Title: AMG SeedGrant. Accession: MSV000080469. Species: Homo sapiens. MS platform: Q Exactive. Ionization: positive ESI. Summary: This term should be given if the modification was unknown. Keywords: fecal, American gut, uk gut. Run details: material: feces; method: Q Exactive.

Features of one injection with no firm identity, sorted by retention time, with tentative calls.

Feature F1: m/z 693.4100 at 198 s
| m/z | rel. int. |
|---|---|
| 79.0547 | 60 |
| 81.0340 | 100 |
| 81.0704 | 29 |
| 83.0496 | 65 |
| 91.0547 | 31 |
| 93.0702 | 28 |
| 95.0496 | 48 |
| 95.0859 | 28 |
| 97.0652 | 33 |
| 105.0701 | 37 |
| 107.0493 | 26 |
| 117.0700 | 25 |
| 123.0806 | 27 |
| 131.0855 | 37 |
Small ions: 131.0855 C10H11+, 117.0700 C9H9+, 105.0701 C8H9+, 95.0859 C7H11+, 93.0702 C7H9+, 91.0547 C7H7+, 81.0704 C6H9+, 79.0547 C6H7+. Commonly read as 91.0547 (benzyl or tropylium), though other structures fit. Formula: undetermined. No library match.

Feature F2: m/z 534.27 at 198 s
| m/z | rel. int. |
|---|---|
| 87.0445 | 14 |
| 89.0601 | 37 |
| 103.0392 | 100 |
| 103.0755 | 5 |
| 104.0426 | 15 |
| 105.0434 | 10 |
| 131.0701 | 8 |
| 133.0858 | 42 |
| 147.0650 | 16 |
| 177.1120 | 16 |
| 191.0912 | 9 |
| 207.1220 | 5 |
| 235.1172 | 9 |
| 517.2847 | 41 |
Small ions: 103.0392 C4H7O3+, 89.0601 C4H9O2+, 87.0445 C4H7O2+. Commonly read as 89.0601 (polyethylene glycol unit), though other structures fit. Formula: undetermined. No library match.

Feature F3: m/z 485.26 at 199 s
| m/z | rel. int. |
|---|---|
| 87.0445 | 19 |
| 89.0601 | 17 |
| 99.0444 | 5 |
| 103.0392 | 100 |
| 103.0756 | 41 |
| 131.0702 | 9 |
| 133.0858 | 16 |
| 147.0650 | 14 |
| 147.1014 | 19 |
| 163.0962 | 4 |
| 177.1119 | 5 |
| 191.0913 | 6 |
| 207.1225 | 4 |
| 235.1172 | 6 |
Small ions: 103.0392 C4H7O3+, 89.0601 C4H9O2+, 87.0445 C4H7O2+. Commonly read as 89.0601 (polyethylene glycol unit), though other structures fit. Formula: undetermined. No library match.
